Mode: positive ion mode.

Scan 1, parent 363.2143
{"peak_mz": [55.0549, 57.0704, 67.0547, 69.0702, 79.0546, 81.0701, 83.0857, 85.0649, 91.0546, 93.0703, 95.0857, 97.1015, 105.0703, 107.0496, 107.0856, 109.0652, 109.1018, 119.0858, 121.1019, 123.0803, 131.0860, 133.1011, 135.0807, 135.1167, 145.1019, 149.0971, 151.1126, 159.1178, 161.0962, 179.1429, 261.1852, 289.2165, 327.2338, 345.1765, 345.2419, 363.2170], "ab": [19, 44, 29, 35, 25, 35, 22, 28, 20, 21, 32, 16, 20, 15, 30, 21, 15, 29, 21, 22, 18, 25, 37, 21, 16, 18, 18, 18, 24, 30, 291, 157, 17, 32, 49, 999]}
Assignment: Small ions: 135.1167 C10H15+, 135.0807 C9H11O+, 133.1011 C10H13+, 131.0860 C10H11+, 123.0803 C8H11O+, 119.0858 C9H11+, 109.0652 C7H9O+, 107.0856 C8H11+, 107.0496 C7H7O+, 105.0703 C8H9+, 97.1015 C7H13+, 95.0857 C7H11+, 93.0703 C7H9+, 91.0546 C7H7+, 85.0649 C5H9O+, 83.0857 C6H11+, 81.0701 C6H9+, 79.0546 C6H7+, 69.0702 C5H9+, 67.0547 C5H7+, 57.0704 C4H9+. Candidate ion formulas, none certain: C19H32NaO5+, score 0.10. Retention time: 6.2 min.

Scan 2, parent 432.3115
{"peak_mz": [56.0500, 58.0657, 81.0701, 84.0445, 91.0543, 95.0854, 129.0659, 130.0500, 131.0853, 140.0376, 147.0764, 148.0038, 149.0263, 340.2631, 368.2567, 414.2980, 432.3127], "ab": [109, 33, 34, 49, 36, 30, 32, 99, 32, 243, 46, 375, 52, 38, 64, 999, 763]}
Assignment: Tentative composition C26H42NO4+. A better scan would help confirm this. Retention time: 6.2 min.

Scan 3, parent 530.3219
{"peak_mz": [86.0965, 104.1070, 126.0913, 146.9818, 471.2484, 530.3196], "ab": [134, 999, 30, 124, 321, 61], "ann": ["C5H12N+", "C5H14NO+", "", "C2H5NaO4P+", "C22H41NaO7P+ loss of C3H9N", "precursor"]}
Assignment: Tentatively the lipid LPC 17:1 (C25H50NO7P, [M+Na]+). Retention time: 6.2 min.

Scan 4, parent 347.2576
{"peak_mz": [55.0547, 67.0547, 69.0702, 71.0858, 79.0545, 81.0700, 91.0542, 93.0699, 95.0855, 97.0648, 105.0698, 107.0856, 109.1015, 117.0699, 119.0855, 121.1011, 123.0807, 131.0855, 133.1014, 135.0805, 135.1168, 145.1015, 147.1171, 149.0960, 159.1169, 161.0961, 171.1171, 175.1117, 177.1276, 189.1638, 283.2054, 301.2161, 319.2630, 329.2088, 329.2477, 347.2590], "ab": [58, 111, 122, 73, 59, 148, 73, 163, 122, 60, 97, 119, 85, 62, 119, 98, 87, 111, 130, 271, 62, 104, 73, 160, 81, 63, 74, 57, 307, 59, 61, 104, 78, 683, 294, 999], "ann": ["C4H7+", "C5H7+", "C5H9+", "C5H11+", "C6H7+", "C6H9+", "C7H7+", "C7H9+", "C7H11+", "C6H9O+", "C8H9+", "C8H11+", "C8H13+", "C9H9+", "C9H11+", "C9H13+", "C8H11O+", "C10H11+", "C10H13+", "C9H11O+", "C10H15+", "C11H13+", "C11H15+", "C10H13O+", "C12H15+", "C11H13O+", "C13H15+", "C12H15O+", "C12H17O+", "C14H21+", "C20H27O+ loss of C2H8O2", "C20H29O2+ loss of C2H6O", "C21H35O2+ loss of CO", "", "C22H33O2+ loss of H2O", "precursor"]}
Assignment: Ion formula C22H35O3+; adduct and structure open. May be an in-source fragment. Retention time: 6.2 min.

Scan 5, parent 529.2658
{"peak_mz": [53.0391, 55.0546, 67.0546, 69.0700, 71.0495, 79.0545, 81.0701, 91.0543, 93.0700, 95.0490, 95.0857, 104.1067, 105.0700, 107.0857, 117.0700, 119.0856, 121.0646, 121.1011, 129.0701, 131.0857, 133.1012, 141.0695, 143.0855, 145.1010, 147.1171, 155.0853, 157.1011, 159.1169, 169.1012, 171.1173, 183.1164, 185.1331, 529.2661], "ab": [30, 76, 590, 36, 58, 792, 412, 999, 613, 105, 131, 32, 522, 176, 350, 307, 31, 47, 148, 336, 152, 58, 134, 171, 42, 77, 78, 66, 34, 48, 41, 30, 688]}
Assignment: Small ions: 159.1169 C12H15+, 157.1011 C12H13+, 155.0853 C12H11+, 145.1010 C11H13+, 143.0855 C11H11+, 141.0695 C11H9+, 133.1012 C10H13+, 131.0857 C10H11+, 129.0701 C10H9+, 119.0856 C9H11+, 117.0700 C9H9+, 107.0857 C8H11+, 105.0700 C8H9+, 95.0857 C7H11+, 95.0490 C6H7O+, 93.0700 C7H9+, 91.0543 C7H7+, 81.0701 C6H9+, 79.0545 C6H7+, 71.0495 C4H7O+, 67.0546 C5H7+, 55.0546 C4H7+. Possible markers: 91.0543 (benzyl or tropylium). Candidate ion formulas, none certain: C26H41O11+, score 0.19; C27H37N4O7+, score 0.10. Retention time: 6.3 min.

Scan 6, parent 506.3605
{"peak_mz": [60.0812, 86.0966, 104.1070, 124.9999, 184.0734, 506.3600], "ab": [40, 122, 999, 66, 145, 89], "ann": ["C3H10N+", "C5H12N+", "C5H14NO+", "C2H6O4P+", "C5H15NO4P+", "precursor"]}
Assignment: Probably LPC O-18:2, C26H52NO6P, as [M+H]+. Retention time: 6.2 min.

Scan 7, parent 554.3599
{"peak_mz": [60.0812, 86.0966, 104.1070, 110.0714, 125.0003, 184.0733, 296.2579, 554.3577], "ab": [51, 131, 999, 36, 59, 213, 45, 44], "ann": ["C3H10N+", "C5H12N+", "C5H14NO+", "", "C2H6O4P+", "C5H15NO4P+", "C18H34NO2+", "precursor"]}
Assignment: Tentative composition C30H53NO6P+. Retention time: 6.2 min.

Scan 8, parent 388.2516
{"peak_mz": [67.0546, 69.0702, 81.0701, 95.0856, 108.0113, 109.1012, 123.1168, 126.0219, 245.2265, 263.2370, 388.2520], "ab": [54, 35, 106, 108, 38, 72, 37, 999, 38, 69, 64], "ann": ["C5H7+", "", "C6H9+", "C7H11+", "", "C8H13+", "", "C2H8NO3S+", "", "C18H31O+", "precursor"]}
Assignment: Probably FA 18:2 amide of taurine, C20H37NO4S, as [M+H]+. Retention time: 6.1 min.

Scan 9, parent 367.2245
{"peak_mz": [55.0547, 57.0704, 67.0546, 69.0702, 71.0858, 81.0700, 83.0856, 93.0699, 95.0855, 99.0804, 105.0699, 107.0855, 109.1012, 119.0855, 121.1012, 123.0804, 123.1168, 133.1012, 135.0804, 135.1167, 147.1168, 149.1325, 153.1274, 161.1324, 175.1481, 179.1430, 189.1638, 251.2006, 293.2112, 293.2832, 303.2682, 321.2787, 331.2632, 349.2138, 349.2738, 367.2246], "ab": [48, 37, 63, 117, 176, 132, 78, 65, 158, 161, 37, 103, 87, 67, 81, 199, 43, 117, 41, 56, 53, 56, 79, 37, 38, 497, 45, 133, 193, 79, 190, 72, 448, 100, 999, 96], "ann": ["C4H7+", "", "C5H7+", "C5H9+", "C5H11+", "C6H9+", "C6H11+", "C7H9+", "C7H11+", "C6H11O+", "", "C8H11+", "C8H13+", "C9H11+", "C9H13+", "C8H11O+", "C9H15+", "C10H13+", "C9H11O+", "C10H15+", "C11H15+", "C11H17+", "C10H17O+", "", "", "C12H19O+", "C14H21+", "C16H27O2+", "", "", "", "", "", "C17H34O5P+ loss of H2O", "", "precursor"]}
Assignment: Tentative composition C17H36O6P+. A better scan would help confirm this. Retention time: 6.3 min.

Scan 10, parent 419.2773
{"peak_mz": [55.0548, 57.0704, 67.0546, 69.0703, 71.0859, 79.0541, 81.0701, 83.0857, 85.0648, 85.1014, 93.0702, 95.0855, 97.0649, 97.1012, 102.9520, 104.9681, 107.0855, 109.1013, 111.0800, 111.1171, 121.1013, 122.9786, 123.1163, 125.0952, 134.0332, 135.1171, 147.0416, 149.1316, 159.0760, 204.1102, 205.1185, 237.1448, 259.1639, 318.1806, 319.1883, 401.2392], "ab": [275, 390, 143, 554, 197, 63, 226, 432, 38, 89, 110, 276, 85, 287, 38, 728, 98, 138, 64, 77, 129, 634, 58, 53, 55, 95, 571, 50, 78, 44, 48, 56, 36, 624, 555, 999], "ann": ["C4H7+", "C4H9+", "C5H7+", "C5H9+", "C5H11+", "C6H7+", "C6H9+", "C6H11+", "", "C6H13+", "C7H9+", "C7H11+", "C6H9O+", "C7H13+", "", "", "C8H11+", "C8H13+", "C7H11O+", "C8H15+", "C9H13+", "", "C9H15+", "C8H13O+", "", "C10H15+", "C7H8NaO2+", "C11H17+", "", "", "", "", "", "C17H27NaO4+•", "C17H28NaO4+", ""]}
Assignment: C23H40NaO5+; most likely C23H40O5 as [M+Na]+. No structure assigned. This ion alone may not settle the call. Retention time: 6.2 min.

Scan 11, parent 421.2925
{"peak_mz": [57.0704, 69.0703, 79.0548, 81.0703, 85.0654, 86.0968, 95.0856, 104.1070, 105.0701, 122.9786, 133.0625, 147.0408, 149.1328, 177.1280, 195.0993, 221.1150, 251.1631, 261.1462, 307.1906, 307.2250, 317.1721, 319.2265, 335.1832, 347.1940, 362.2393, 375.2145, 382.0239, 403.2456, 403.2864], "ab": [50, 40, 35, 61, 31, 40, 48, 131, 53, 55, 143, 41, 39, 39, 272, 235, 37, 127, 64, 48, 39, 59, 818, 36, 38, 114, 34, 170, 999], "ann": ["C4H9+", "C5H9+", "", "C6H9+", "", "", "C7H11+", "", "C8H9+", "", "C7H10NaO+", "C7H8NaO2+", "", "", "C9H16NaO3+", "C11H18NaO3+", "", "C14H22NaO3+", "", "C17H32NaO3+", "", "C20H31O3+", "C17H28NaO5+ loss of C6H14", "", "", "", "", "", ""]}
Assignment: Tentative composition C23H42NaO5+. A better scan would help confirm this. Retention time: 6.3 min.

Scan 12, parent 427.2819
{"peak_mz": [67.0544, 69.0339, 69.0702, 73.9373, 74.0239, 79.0548, 81.0701, 83.0858, 95.0856, 105.0699, 107.0857, 109.1014, 111.1170, 121.1016, 126.9538, 143.0128, 151.1480, 205.0848, 219.0995, 244.8018, 331.7501, 339.1937, 363.2691, 413.1313, 427.2880], "ab": [45, 30, 62, 24, 47, 31, 75, 35, 74, 37, 28, 57, 34, 27, 29, 28, 37, 31, 82, 30, 29, 275, 37, 31, 999], "ann": ["C5H7+", "C4H5O+", "C5H9+", "", "", "C6H7+", "C6H9+", "C6H11+", "C7H11+", "C8H9+", "C8H11+", "C8H13+", "C8H15+", "C9H13+", "", "", "C11H19+", "", "C11H16NaO3+", "", "", "C20H28NaO3+ loss of C5H12O", "", "", ""]}
Assignment: Tentative composition C25H40NaO4+. Retention time: 6.1 min.

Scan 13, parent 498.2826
{"peak_mz": [57.0704, 60.0449, 71.0859, 81.0701, 83.0856, 85.1012, 88.0394, 95.0855, 97.1013, 98.9842, 104.1067, 106.0499, 109.1013, 155.0104, 173.0210, 239.2369, 313.2737, 326.2683, 393.2408], "ab": [115, 86, 105, 57, 52, 74, 522, 82, 32, 85, 44, 294, 50, 315, 49, 58, 999, 78, 113], "ann": ["C4H9+", "C2H6NO+", "C5H11+", "C6H9+", "C6H11+", "C6H13+", "C3H6NO2+", "C7H11+", "", "H4O4P+", "C5H14NO+", "C3H8NO3+", "C8H13+", "C3H8O5P+", "C3H10O6P+", "C16H31O+", "C19H37O3+", "C19H36NO3+", "C19H38O6P+"]}
Assignment: Tentatively the lipid LPS 16:0 (C22H44NO9P, [M+H]+). Retention time: 6.1 min.

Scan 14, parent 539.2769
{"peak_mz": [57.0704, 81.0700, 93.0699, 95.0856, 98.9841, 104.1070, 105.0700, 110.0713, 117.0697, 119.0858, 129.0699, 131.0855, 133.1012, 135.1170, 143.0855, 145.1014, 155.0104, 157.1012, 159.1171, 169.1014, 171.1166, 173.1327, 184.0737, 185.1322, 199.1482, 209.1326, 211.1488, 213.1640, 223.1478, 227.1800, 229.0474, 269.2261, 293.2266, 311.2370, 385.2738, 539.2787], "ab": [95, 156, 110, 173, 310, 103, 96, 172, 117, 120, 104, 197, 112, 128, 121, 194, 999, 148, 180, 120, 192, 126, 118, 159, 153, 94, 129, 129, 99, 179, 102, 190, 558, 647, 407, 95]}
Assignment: Small ions: 173.1327 C13H17+, 171.1166 C13H15+, 169.1014 C13H13+, 159.1171 C12H15+, 157.1012 C12H13+, 145.1014 C11H13+, 143.0855 C11H11+, 135.1170 C10H15+, 133.1012 C10H13+, 131.0855 C10H11+, 129.0699 C10H9+, 119.0858 C9H11+, 117.0697 C9H9+, 110.0713 C5H8N3+, 105.0700 C8H9+, 104.1070 C5H14NO+, 95.0856 C7H11+, 93.0699 C7H9+, 81.0700 C6H9+, 57.0704 C4H9+. Possible markers: 110.0713 (histidine immonium). Retention time: 6.1 min.

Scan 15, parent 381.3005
{"peak_mz": [55.0547, 57.0340, 67.0546, 69.0703, 75.0444, 81.0701, 83.0856, 85.0649, 93.0699, 95.0855, 97.1011, 107.0857, 109.0649, 109.1012, 119.0854, 121.1013, 123.0804, 125.0964, 135.0804, 135.1169, 137.0963, 147.1169, 149.0962, 149.1326, 151.1118, 163.1118, 165.0910, 165.1274, 177.1272, 179.1431, 181.1224, 205.1581, 221.1537, 289.2519, 307.2635, 381.3003], "ab": [52, 115, 82, 115, 66, 124, 74, 68, 87, 169, 67, 97, 60, 91, 50, 90, 85, 56, 117, 67, 50, 66, 341, 47, 500, 51, 107, 44, 192, 230, 65, 47, 209, 120, 224, 999], "ann": ["C4H7+", "C3H5O+", "C5H7+", "C5H9+", "C3H7O2+", "C6H9+", "C6H11+", "C5H9O+", "C7H9+", "C7H11+", "C7H13+", "C8H11+", "C7H9O+", "C8H13+", "C9H11+", "C9H13+", "C8H11O+", "C8H13O+", "C9H11O+", "C10H15+", "C9H13O+", "C11H15+", "C10H13O+", "C11H17+", "C10H15O+", "C11H15O+", "C10H13O2+", "C11H17O+", "C12H17O+", "C12H19O+", "C11H17O2+", "C14H21O+", "C14H21O2+", "C20H33O+ loss of C3H8O3", "C20H35O2+ loss of C3H6O2", "precursor"]}
Assignment: Tentative composition C23H41O4+. Retention time: 6.3 min.

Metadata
Source given for the study: environmental samples
MS platform: Q Exactive
Preparation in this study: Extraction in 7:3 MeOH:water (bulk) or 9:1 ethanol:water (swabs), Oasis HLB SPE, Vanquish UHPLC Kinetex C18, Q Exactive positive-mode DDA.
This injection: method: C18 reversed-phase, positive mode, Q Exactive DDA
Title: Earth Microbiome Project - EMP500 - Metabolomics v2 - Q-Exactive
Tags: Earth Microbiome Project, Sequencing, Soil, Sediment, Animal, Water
